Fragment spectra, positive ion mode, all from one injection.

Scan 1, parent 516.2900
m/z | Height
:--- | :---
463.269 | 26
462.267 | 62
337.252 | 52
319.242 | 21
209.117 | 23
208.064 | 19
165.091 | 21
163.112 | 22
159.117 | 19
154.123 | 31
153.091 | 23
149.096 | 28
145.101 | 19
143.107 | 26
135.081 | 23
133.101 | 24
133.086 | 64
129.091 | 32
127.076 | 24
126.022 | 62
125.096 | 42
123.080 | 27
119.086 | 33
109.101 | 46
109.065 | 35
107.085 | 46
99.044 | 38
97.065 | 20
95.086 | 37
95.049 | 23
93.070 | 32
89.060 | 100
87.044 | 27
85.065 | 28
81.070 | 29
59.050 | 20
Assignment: Small ions: 159.117 C12H15+, 145.101 C11H13+, 133.101 C10H13+, 119.086 C9H11+, 109.101 C8H13+, 107.085 C8H11+, 95.086 C7H11+, 93.070 C7H9+, 89.060 C4H9O2+, 87.044 C4H7O2+, 81.070 C6H9+, 59.050 C3H7O+. Commonly read as 89.060 (polyethylene glycol unit), though other structures fit. tR 169 s.

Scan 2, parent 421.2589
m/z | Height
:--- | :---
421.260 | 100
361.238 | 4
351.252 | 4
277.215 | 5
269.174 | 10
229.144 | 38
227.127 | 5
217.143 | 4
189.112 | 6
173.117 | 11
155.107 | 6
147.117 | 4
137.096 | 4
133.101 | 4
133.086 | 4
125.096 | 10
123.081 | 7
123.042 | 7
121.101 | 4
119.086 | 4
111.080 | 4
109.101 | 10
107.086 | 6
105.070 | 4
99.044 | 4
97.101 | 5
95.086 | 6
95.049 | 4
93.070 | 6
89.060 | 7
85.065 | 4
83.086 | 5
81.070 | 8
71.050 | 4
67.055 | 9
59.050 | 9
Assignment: Ranked ion formulas (unconfirmed): C24H37O6+, score 0.61. If right, neutral C24H36O6, [M+H]+. Under C24H37O6+: fragments: 361.238 C22H33O4+, 351.252 C21H35O4+, 277.215 C18H29O2+, 269.174 C15H25O4+, 229.144 C12H21O4+, 227.127 C12H19O4+, 217.143 C11H21O4+, 189.112 C9H17O4+, 173.117 C9H17O3+, 155.107 C9H15O2+, 147.117 C11H15+, 137.096 C9H13O+, 133.101 C10H13+, 125.096 C8H13O+, 123.081 C8H11O+, 121.101 C9H13+, 119.086 C9H11+, 111.080 C7H11O+, 109.101 C8H13+, 107.086 C8H11+, 105.070 C8H9+, 99.044 C5H7O2+, 97.101 C7H13+, 95.086 C7H11+, 95.049 C6H7O+, 93.070 C7H9+, 85.065 C5H9O+, 83.086 C6H11+, 81.070 C6H9+, 71.050 C4H7O+, 67.055 C5H7+, 59.050 C3H7O+. Neutral losses: C2H4O2 to 361.238. tR 171 s.

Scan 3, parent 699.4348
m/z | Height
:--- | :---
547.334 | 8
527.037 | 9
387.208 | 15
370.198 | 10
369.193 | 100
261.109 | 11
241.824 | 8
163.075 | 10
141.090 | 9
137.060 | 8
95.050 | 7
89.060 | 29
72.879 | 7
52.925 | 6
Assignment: [M+H]+ of C37H62O12; a weak lead is Laidlomycin, CCC(=O)OC(C(C)C(=O)O)C(C)C1OC2(CCC(C)(C3CCC(C)(C4OC(C5OC(O)(CO)C(C)CC5C)CC4C)O3)O2)CC(O)C1C or something close to it. This scan alone may not settle the call. (p = 0.51). tR 180 s.
Peaks:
- m/z 89.060 C4H9O2+
- m/z 95.050 C6H7O+
- m/z 137.060 C8H9O2+
- m/z 141.090 C8H13O2+
- m/z 163.075 C10H11O2+
- m/z 369.193 C19H29O7+
Ranked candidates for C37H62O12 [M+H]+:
- 0.23 Laidlomycin, CCC(=O)OC(C(C)C(=O)O)C(C)C1OC2(CCC(C)(C3CCC(C)(C4OC(C5OC(O)(CO)C(C)CC5C)CC4C)O3)O2)CC(O)C1C
- 0.05 CC1CC(C)C(O)(CO)OC1C1CC(C)C(C2(C)CCC(C3(C)CCC4(CC(O)C(C)C(C(C)C(CCC(=O)O)C(C)C(=O)O)O4)O3)O2)O1
- 0.03 CCC1(C2OC(C3OC(O)(CO)C(C)CC3C)CC2C)CCC(C2(C)CCC3(CC(OC(C)=O)C(C)C(C(C)C(CC(=O)O)OC)O3)O2)O1 (in silico)
- 0.69 not listed

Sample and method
Organism or sample type: Homo sapiens
Acquired on: Q Exactive
Study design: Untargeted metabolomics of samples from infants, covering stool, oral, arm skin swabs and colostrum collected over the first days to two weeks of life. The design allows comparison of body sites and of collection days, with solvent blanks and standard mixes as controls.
Sample: extract: ethanol-water (9:1); material: oral cavity swab; method: C18 reverse phase, positive ESI, Q Exactive
Accession: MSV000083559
